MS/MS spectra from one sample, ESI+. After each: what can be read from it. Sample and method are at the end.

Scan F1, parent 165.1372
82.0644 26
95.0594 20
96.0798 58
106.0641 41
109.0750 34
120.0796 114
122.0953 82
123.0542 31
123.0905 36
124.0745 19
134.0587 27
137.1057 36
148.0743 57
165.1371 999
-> Likely formula C10H16N2 ([M+H]+, ion C10H17N2+). tR 2.0 min.
Assigned peaks: 82.0644 C5H8N+ (C5H9N lost); 95.0594 C5H7N2+ (C5H10 lost); 96.0798 C6H10N+ (C4H7N lost); 106.0641 C7H8N+ (C3H9N lost); 109.0750 C6H9N2+ (C4H8 lost); 120.0796 C8H10N+ (C2H7N lost); 122.0953 C8H12N+ (C2H5N lost); 123.0905 C7H11N2+ (C3H6 lost); 137.1057 C8H13N2+ (C2H4 lost); 165.1371 C10H17N2+ precursor

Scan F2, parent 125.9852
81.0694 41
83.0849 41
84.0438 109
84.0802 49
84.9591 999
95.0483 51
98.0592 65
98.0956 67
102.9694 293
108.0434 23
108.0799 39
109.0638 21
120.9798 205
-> Likely calcium adduct ion: CaC3H4NO2+. tR 1.5 min.

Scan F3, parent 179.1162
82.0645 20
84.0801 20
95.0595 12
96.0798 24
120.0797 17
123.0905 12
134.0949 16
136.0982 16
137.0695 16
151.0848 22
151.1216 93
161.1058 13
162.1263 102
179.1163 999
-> Ion formula C10H15N2O+; adduct and structure open. tR 1.9 min.
Assigned peaks: 82.0645 C5H8N+ (C5H7NO lost); 84.0801 C5H10N+ (C5H5NO lost); 95.0595 C5H7N2+ (C5H8O lost); 96.0798 C6H10N+ (C4H5NO lost); 120.0797 C8H10N+ (C2H5NO lost); 123.0905 C7H11N2+ (C3H4O lost); 134.0949 C9H12N+ (CH3NO lost); 136.0982 C8H12N2+•; 137.0695 C7H9N2O+ (C3H6 lost); 151.0848 C8H11N2O+ (C2H4 lost); 151.1216 C9H15N2+ (CO lost); 161.1058 C10H13N2+ (H2O lost); 179.1163 C10H15N2O+ precursor

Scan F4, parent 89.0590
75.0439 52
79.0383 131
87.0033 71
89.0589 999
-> Likely formula C4H8O2 ([M+H]+, ion C4H9O2+). tR 1.4 min.

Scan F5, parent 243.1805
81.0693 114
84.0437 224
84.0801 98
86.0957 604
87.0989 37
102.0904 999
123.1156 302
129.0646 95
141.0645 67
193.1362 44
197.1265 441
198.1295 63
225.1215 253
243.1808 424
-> Fragments with one fitting formula: 141.0645 C6H9N2O2+, 129.0646 C5H9N2O2+, 123.1156 C9H15+, 102.0904 C5H12NO+, 86.0957 C5H12N+, 84.0801 C5H10N+, 84.0437 C4H6NO+. Possible markers: 86.0957 (leucine or isoleucine immonium), 84.0437 (glutamate or glutamine fragment). No formula scored well. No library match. tR 1.6 min.

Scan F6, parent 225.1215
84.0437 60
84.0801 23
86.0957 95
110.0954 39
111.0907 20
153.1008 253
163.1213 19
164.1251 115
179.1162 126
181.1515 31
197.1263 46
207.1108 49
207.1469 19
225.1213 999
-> Ion formula probably C11H17N2O3+. tR 1.8 min.
Assigned peaks: 84.0437 C4H6NO+ (C7H11NO2 lost); 84.0801 C5H10N+ (C6H7NO3 lost); 86.0957 C5H12N+ (C6H5NO3 lost); 110.0954 C7H12N+ (C4H5NO3 lost); 111.0907 C6H11N2+ (C5H6O3 lost); 153.1008 C8H13N2O+ (C3H4O2 lost); 163.1213 C10H15N2+ (CH2O3 lost); 179.1162 C10H15N2O+ (CH2O2 lost); 197.1263 C10H17N2O2+ (CO lost); 207.1108 C11H15N2O2+ (H2O lost); 225.1213 C11H17N2O3+ precursor

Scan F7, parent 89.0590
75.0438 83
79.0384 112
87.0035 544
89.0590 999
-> Likely formula C4H8O2 ([M+H]+, ion C4H9O2+). tR 1.5 min.

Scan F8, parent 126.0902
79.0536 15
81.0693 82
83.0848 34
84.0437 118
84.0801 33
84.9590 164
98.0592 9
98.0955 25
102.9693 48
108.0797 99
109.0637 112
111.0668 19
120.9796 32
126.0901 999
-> Likely formula C7H11NO ([M+H]+, ion C7H12NO+). tR 1.8 min.
Assigned peaks: 79.0536 C6H7+ (CH5NO lost); 81.0693 C6H9+ (CH3NO lost); 83.0848 C6H11+ (HNCO lost); 84.0437 C4H6NO+ (C3H6 lost); 84.0801 C5H10N+ (C2H2O lost); 98.0592 C5H8NO+ (C2H4 lost); 98.0955 C6H12N+ (CO lost); 108.0797 C7H10N+ (H2O lost); 109.0637 C7H9O+ (NH3 lost); 126.0901 C7H12NO+ precursor

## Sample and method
Organism: Homo sapiens
Acquired on: Q Exactive
This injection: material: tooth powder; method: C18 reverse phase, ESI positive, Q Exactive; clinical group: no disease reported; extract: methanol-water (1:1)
Dataset: phase2 1000 teeth
Accession: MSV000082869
